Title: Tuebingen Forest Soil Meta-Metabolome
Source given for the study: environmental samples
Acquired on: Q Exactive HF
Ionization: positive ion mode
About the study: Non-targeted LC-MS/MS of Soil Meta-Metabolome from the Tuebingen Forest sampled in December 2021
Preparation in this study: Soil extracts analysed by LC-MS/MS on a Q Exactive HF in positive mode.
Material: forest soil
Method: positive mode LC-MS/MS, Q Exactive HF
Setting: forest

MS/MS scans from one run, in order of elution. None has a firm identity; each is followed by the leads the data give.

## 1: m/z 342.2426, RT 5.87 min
peak_mz:342.243 RelativeIntensity:460 ann:C22H32NO2+ precursor / peak_mz:299.163 RelativeIntensity:190 / peak_mz:285.220 RelativeIntensity:174 / peak_mz:284.208 RelativeIntensity:283 / peak_mz:283.205 RelativeIntensity:999 ann:C20H27O+ (loss of C2H5NO) / peak_mz:283.169 RelativeIntensity:296 ann:C19H23O2+ (loss of C3H9N) / peak_mz:265.195 RelativeIntensity:247 ann:C20H25+ (loss of C2H7NO2) / peak_mz:209.132 RelativeIntensity:160 ann:C16H17+ / peak_mz:199.148 RelativeIntensity:170 ann:C15H19+ / peak_mz:195.117 RelativeIntensity:288 ann:C15H15+ / peak_mz:184.133 RelativeIntensity:184 ann:C10H18NO2+ / peak_mz:183.116 RelativeIntensity:185 ann:C14H15+ / peak_mz:173.133 RelativeIntensity:164 / peak_mz:157.101 RelativeIntensity:315 ann:C12H13+ / peak_mz:149.096 RelativeIntensity:214 / peak_mz:147.044 RelativeIntensity:168 ann:C9H7O2+ / peak_mz:145.101 RelativeIntensity:238 / peak_mz:143.085 RelativeIntensity:160 ann:C11H11+ / peak_mz:137.060 RelativeIntensity:228 ann:C8H9O2+ / peak_mz:133.101 RelativeIntensity:166 / peak_mz:131.086 RelativeIntensity:527 / peak_mz:121.101 RelativeIntensity:345 / peak_mz:109.101 RelativeIntensity:157 ann:C8H13+ / peak_mz:107.086 RelativeIntensity:316 ann:C8H11+ / peak_mz:95.086 RelativeIntensity:338 ann:C7H11+ / peak_mz:81.070 RelativeIntensity:294 ann:C6H9+ / peak_mz:74.097 RelativeIntensity:709 ann:C4H12N+ / peak_mz:69.034 RelativeIntensity:245 ann:C4H5O+
Best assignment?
Ion formula probably C22H32NO2+. A better scan would help confirm this.
Structure candidates, most likely first: CC(=O)C1C(C#N)CC2C3CC=C4CC(O)CCC4(C)C3CCC21C as [M+H]+ 0.23 | CC12CCC(O)CC1=CCC1C2CCC2(C)C(C(=O)CC=NO)CCC12 as [M+H-H2O]+ 0.05 | CC(C=CC1=C(C)CCCC1(C)C)=CC=CC(C)=CC=NCC(=O)O as [M+H]+ 0.04 | CC(C#N)C1C(=O)CC2C3CC=C4CC(O)CCC4(C)C3CCC21C as [M+H]+ 0.04 | something else 0.64

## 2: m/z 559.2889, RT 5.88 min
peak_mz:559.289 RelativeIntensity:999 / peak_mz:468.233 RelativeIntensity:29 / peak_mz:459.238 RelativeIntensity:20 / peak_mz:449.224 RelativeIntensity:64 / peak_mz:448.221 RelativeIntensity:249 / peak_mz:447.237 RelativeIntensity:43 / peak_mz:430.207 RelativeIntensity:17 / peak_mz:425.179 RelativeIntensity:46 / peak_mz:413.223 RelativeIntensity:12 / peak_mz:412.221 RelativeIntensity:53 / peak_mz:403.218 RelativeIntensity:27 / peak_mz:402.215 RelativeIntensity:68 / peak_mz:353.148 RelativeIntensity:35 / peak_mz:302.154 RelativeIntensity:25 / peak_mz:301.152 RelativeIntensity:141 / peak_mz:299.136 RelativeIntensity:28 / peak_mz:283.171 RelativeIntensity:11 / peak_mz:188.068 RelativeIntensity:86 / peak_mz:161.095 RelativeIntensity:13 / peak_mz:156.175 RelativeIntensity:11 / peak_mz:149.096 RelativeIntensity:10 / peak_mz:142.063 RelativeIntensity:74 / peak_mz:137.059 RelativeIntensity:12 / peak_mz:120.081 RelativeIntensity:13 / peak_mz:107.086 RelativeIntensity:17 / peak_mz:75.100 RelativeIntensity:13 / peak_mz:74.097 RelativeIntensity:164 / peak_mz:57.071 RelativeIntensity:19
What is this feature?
By mass alone: 120.081 C8H10N+, 107.086 C8H11+.

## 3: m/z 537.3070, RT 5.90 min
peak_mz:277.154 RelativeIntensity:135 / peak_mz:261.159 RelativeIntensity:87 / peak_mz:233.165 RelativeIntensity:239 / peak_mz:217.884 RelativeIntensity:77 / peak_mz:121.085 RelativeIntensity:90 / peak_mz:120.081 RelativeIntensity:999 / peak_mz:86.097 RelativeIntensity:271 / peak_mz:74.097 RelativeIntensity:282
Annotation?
By mass alone: 120.081 C8H10N+, 86.097 C5H12N+. Commonly read as 120.081 (phenylalanine immonium), 86.097 (leucine or isoleucine immonium), though other structures fit.

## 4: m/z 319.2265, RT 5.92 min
peak_mz:319.226 RelativeIntensity:999 ann:C20H31O3+ precursor / peak_mz:302.219 RelativeIntensity:186 / peak_mz:301.215 RelativeIntensity:593 / peak_mz:283.205 RelativeIntensity:230 ann:C20H27O+ (loss of 2 H2O) / peak_mz:271.205 RelativeIntensity:568 ann:C19H27O+ (loss of CH4O2) / peak_mz:185.132 RelativeIntensity:143 ann:C14H17+ / peak_mz:183.116 RelativeIntensity:140 / peak_mz:163.075 RelativeIntensity:159 ann:C10H11O2+ / peak_mz:161.096 RelativeIntensity:359 ann:C11H13O+ / peak_mz:159.117 RelativeIntensity:245 / peak_mz:149.096 RelativeIntensity:320 / peak_mz:147.117 RelativeIntensity:136 / peak_mz:147.080 RelativeIntensity:184 ann:C10H11O+ / peak_mz:145.101 RelativeIntensity:136 / peak_mz:135.117 RelativeIntensity:147 / peak_mz:135.080 RelativeIntensity:153 ann:C9H11O+ / peak_mz:133.101 RelativeIntensity:175 / peak_mz:131.086 RelativeIntensity:145 / peak_mz:123.117 RelativeIntensity:140 ann:C9H15+ / peak_mz:121.101 RelativeIntensity:250 / peak_mz:119.086 RelativeIntensity:168 ann:C9H11+ / peak_mz:109.101 RelativeIntensity:250 ann:C8H13+ / peak_mz:107.086 RelativeIntensity:361 ann:C8H11+ / peak_mz:95.086 RelativeIntensity:260 ann:C7H11+ / peak_mz:93.070 RelativeIntensity:193 ann:C7H9+ / peak_mz:81.070 RelativeIntensity:264 ann:C6H9+ / peak_mz:74.097 RelativeIntensity:381 / peak_mz:59.050 RelativeIntensity:301 ann:C3H7O+
Identity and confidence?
The ion is C20H31O3+.

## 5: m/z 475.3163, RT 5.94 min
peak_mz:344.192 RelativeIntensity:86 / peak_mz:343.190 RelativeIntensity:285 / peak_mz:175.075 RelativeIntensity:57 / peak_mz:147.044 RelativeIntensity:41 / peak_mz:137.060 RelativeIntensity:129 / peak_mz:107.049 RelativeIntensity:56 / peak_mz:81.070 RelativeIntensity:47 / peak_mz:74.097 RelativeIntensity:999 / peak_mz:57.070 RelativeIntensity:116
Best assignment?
By mass alone: 137.060 C8H9O2+, 107.049 C7H7O+.

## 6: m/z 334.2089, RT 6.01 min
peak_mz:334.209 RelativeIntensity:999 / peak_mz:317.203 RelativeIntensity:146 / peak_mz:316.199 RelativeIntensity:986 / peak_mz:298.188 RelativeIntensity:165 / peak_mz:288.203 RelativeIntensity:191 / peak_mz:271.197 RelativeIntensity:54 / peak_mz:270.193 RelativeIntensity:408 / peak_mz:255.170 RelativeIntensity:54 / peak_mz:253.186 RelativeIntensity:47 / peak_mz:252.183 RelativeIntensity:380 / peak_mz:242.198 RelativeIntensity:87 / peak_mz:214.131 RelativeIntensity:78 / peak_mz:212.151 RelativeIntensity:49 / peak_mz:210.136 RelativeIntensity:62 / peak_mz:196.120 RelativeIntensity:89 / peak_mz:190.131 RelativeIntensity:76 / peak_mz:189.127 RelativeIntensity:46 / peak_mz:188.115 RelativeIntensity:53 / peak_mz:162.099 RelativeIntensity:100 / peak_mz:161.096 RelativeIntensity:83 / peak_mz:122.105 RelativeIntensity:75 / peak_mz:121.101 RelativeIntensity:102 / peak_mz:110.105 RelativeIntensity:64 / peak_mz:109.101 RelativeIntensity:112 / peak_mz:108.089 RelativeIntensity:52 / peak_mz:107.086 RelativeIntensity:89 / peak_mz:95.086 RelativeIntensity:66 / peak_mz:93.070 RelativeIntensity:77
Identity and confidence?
The ion is C20H29O4+. The selected precursor is its M+1 isotope peak.

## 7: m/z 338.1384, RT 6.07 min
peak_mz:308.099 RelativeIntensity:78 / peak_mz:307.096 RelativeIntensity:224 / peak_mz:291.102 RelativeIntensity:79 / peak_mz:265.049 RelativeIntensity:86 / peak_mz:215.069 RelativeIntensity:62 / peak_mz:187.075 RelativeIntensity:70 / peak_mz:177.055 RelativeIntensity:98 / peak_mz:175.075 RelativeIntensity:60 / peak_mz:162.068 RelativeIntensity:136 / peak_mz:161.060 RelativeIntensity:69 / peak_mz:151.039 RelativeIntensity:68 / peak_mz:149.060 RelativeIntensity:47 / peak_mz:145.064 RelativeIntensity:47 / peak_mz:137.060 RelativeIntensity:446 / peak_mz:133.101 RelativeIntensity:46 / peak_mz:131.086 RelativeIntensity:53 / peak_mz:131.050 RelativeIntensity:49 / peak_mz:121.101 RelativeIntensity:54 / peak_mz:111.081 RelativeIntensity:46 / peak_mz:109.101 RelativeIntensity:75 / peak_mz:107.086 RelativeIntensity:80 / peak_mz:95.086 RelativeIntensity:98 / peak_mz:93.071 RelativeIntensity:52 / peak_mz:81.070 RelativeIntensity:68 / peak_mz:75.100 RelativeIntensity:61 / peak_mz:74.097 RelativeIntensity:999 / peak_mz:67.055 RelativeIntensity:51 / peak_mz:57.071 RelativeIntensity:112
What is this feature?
Precursor loses CH5N to 307.096. By mass alone: 137.060 C8H9O2+, 109.101 C8H13+, 107.086 C8H11+, 95.086 C7H11+.

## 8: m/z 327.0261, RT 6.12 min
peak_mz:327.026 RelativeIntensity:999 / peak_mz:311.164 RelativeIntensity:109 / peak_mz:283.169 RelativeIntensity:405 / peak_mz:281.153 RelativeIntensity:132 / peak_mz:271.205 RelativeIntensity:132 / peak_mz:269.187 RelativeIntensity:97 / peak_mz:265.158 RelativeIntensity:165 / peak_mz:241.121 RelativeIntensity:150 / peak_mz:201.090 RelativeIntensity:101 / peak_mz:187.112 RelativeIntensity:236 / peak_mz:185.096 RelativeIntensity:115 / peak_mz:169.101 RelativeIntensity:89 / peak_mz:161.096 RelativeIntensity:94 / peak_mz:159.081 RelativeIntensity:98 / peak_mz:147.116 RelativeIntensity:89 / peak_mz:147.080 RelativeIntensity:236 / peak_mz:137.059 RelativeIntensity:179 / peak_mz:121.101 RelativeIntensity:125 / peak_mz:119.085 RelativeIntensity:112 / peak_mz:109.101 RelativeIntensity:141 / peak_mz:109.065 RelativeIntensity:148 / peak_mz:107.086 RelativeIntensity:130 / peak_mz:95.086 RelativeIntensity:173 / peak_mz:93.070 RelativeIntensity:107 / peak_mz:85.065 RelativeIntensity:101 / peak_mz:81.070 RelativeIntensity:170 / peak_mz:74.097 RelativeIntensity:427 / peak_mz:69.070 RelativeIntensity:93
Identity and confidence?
By mass alone: 119.085 C9H11+, 109.101 C8H13+, 109.065 C7H9O+, 107.086 C8H11+, 95.086 C7H11+, 93.070 C7H9+, 85.065 C5H9O+, 81.070 C6H9+.

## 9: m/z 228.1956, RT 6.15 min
peak_mz:213.070 RelativeIntensity:127 / peak_mz:212.065 RelativeIntensity:999 / peak_mz:185.132 RelativeIntensity:94 / peak_mz:175.147 RelativeIntensity:192 ann:C13H19+ (loss of 2 H2O + NH3) / peak_mz:173.133 RelativeIntensity:64 / peak_mz:173.096 RelativeIntensity:92 / peak_mz:171.117 RelativeIntensity:115 / peak_mz:159.080 RelativeIntensity:83 / peak_mz:157.101 RelativeIntensity:63 / peak_mz:147.117 RelativeIntensity:76 / peak_mz:147.080 RelativeIntensity:201 / peak_mz:133.101 RelativeIntensity:125 / peak_mz:123.116 RelativeIntensity:66 ann:C9H15+ / peak_mz:119.085 RelativeIntensity:93 ann:C9H11+ / peak_mz:109.101 RelativeIntensity:463 ann:C8H13+ / peak_mz:107.086 RelativeIntensity:67 ann:C8H11+ / peak_mz:105.070 RelativeIntensity:91 ann:C8H9+ / peak_mz:97.102 RelativeIntensity:161 ann:C7H13+ / peak_mz:97.065 RelativeIntensity:70 ann:C6H9O+ / peak_mz:96.089 RelativeIntensity:87 / peak_mz:95.086 RelativeIntensity:782 ann:C7H11+ / peak_mz:93.070 RelativeIntensity:103 ann:C7H9+ / peak_mz:83.086 RelativeIntensity:349 ann:C6H11+ / peak_mz:81.070 RelativeIntensity:420 ann:C6H9+ / peak_mz:69.071 RelativeIntensity:209 ann:C5H9+ / peak_mz:67.055 RelativeIntensity:278 ann:C5H7+ / peak_mz:57.071 RelativeIntensity:84 ann:C4H9+ / peak_mz:55.055 RelativeIntensity:208 ann:C4H7+
Best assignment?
The ion is C13H26NO2+.

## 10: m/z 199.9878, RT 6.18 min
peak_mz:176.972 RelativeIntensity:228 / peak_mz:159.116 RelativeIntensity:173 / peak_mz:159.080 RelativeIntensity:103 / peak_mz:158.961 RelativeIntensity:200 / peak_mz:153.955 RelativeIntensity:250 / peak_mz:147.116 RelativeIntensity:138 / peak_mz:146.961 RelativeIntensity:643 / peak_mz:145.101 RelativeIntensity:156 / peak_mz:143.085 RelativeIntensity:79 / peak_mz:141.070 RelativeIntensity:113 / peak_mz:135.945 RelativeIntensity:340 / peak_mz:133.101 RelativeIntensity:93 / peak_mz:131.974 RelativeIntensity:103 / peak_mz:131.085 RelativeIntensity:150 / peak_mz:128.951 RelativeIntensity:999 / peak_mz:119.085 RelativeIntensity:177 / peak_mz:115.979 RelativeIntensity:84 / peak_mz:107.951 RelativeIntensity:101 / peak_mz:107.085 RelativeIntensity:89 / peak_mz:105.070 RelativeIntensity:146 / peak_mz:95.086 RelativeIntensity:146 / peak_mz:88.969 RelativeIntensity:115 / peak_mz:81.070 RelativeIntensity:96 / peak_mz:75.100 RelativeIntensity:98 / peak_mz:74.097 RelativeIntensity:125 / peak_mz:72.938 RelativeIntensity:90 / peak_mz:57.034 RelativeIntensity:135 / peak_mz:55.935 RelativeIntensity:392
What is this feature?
Likely inorganic or metal-containing ion.

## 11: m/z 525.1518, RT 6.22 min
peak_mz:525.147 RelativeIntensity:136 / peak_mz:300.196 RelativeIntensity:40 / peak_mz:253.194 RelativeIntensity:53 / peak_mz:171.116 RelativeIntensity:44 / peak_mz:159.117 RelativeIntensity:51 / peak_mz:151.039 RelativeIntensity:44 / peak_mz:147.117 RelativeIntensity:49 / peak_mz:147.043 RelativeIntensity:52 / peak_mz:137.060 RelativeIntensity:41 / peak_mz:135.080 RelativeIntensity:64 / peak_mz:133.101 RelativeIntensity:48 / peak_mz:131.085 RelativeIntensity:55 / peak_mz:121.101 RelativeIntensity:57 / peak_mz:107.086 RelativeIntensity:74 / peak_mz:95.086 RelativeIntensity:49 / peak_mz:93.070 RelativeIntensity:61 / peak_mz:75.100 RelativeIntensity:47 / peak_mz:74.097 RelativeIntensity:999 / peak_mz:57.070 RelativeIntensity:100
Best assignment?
The ion is C29H26NaO8+. Another ion of the same compound would help confirm this. Much of the strong signal is not assigned to this ion.

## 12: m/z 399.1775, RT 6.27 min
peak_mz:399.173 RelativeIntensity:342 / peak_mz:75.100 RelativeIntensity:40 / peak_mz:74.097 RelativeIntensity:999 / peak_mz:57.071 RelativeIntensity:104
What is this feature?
Ion formula probably C21H28NaO6+. A better scan would help confirm this. Much of the strong signal is not assigned to this ion.

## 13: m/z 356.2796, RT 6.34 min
peak_mz:299.200 RelativeIntensity:216 / peak_mz:253.194 RelativeIntensity:353 / peak_mz:211.147 RelativeIntensity:144 / peak_mz:159.117 RelativeIntensity:138 / peak_mz:155.085 RelativeIntensity:102 ann:C12H11+ / peak_mz:151.039 RelativeIntensity:153 ann:C8H7O3+ / peak_mz:147.117 RelativeIntensity:96 / peak_mz:145.101 RelativeIntensity:100 / peak_mz:137.060 RelativeIntensity:334 ann:C8H9O2+ / peak_mz:135.116 RelativeIntensity:96 / peak_mz:133.101 RelativeIntensity:114 / peak_mz:131.085 RelativeIntensity:97 / peak_mz:131.049 RelativeIntensity:264 ann:C9H7O+ / peak_mz:123.116 RelativeIntensity:116 ann:C9H15+ / peak_mz:121.101 RelativeIntensity:182 / peak_mz:119.086 RelativeIntensity:184 ann:C9H11+ / peak_mz:109.101 RelativeIntensity:208 ann:C8H13+ / peak_mz:107.086 RelativeIntensity:196 ann:C8H11+ / peak_mz:105.070 RelativeIntensity:106 ann:C8H9+ / peak_mz:95.086 RelativeIntensity:501 ann:C7H11+ / peak_mz:93.070 RelativeIntensity:123 ann:C7H9+ / peak_mz:83.086 RelativeIntensity:101 ann:C6H11+ / peak_mz:81.070 RelativeIntensity:406 ann:C6H9+ / peak_mz:74.097 RelativeIntensity:999 ann:C4H12N+ / peak_mz:67.055 RelativeIntensity:210 ann:C5H7+ / peak_mz:60.045 RelativeIntensity:586 ann:C2H6NO+ / peak_mz:57.070 RelativeIntensity:120 ann:C4H9+ / peak_mz:55.055 RelativeIntensity:98 ann:C4H7+
Best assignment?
Ion formula probably C20H38NO4+.

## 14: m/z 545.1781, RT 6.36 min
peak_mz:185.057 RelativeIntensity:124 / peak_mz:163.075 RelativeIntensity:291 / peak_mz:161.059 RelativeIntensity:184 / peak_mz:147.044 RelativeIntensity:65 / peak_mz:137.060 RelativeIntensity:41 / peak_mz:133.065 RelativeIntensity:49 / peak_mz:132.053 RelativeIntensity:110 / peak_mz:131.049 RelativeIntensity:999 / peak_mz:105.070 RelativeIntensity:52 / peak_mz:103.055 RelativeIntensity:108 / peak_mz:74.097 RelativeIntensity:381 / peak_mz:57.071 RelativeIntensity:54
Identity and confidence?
By mass alone: 105.070 C8H9+, 103.055 C8H7+.

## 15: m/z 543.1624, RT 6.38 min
peak_mz:543.161 RelativeIntensity:720 ann:C29H28NaO9+ precursor / peak_mz:303.321 RelativeIntensity:58 / peak_mz:256.145 RelativeIntensity:43 / peak_mz:237.162 RelativeIntensity:44 / peak_mz:213.128 RelativeIntensity:45 ann:C15H17O+ / peak_mz:185.057 RelativeIntensity:90 ann:C10H10NaO2+ / peak_mz:177.056 RelativeIntensity:45 ann:C10H9O3+ / peak_mz:173.096 RelativeIntensity:51 ann:C12H13O+ / peak_mz:163.076 RelativeIntensity:194 ann:C10H11O2+ / peak_mz:161.060 RelativeIntensity:126 ann:C10H9O2+ / peak_mz:159.117 RelativeIntensity:83 / peak_mz:151.038 RelativeIntensity:66 ann:C8H7O3+ / peak_mz:147.044 RelativeIntensity:162 ann:C9H7O2+ / peak_mz:137.059 RelativeIntensity:215 ann:C8H9O2+ / peak_mz:133.100 RelativeIntensity:71 / peak_mz:133.065 RelativeIntensity:62 ann:C9H9O+ / peak_mz:132.052 RelativeIntensity:50 / peak_mz:131.086 RelativeIntensity:49 / peak_mz:131.049 RelativeIntensity:484 ann:C9H7O+ / peak_mz:123.117 RelativeIntensity:54 ann:C9H15+ / peak_mz:109.101 RelativeIntensity:60 ann:C8H13+ / peak_mz:107.086 RelativeIntensity:79 ann:C8H11+ / peak_mz:103.055 RelativeIntensity:55 ann:C8H7+ / peak_mz:95.086 RelativeIntensity:56 ann:C7H11+ / peak_mz:75.100 RelativeIntensity:48 / peak_mz:74.097 RelativeIntensity:999 / peak_mz:70.963 RelativeIntensity:42 / peak_mz:57.071 RelativeIntensity:90 ann:C4H9+
Which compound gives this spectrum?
C29H28NaO9+; most likely C29H28O9 as [M+Na]+. No structure assigned. Another ion of the same compound would help confirm this.
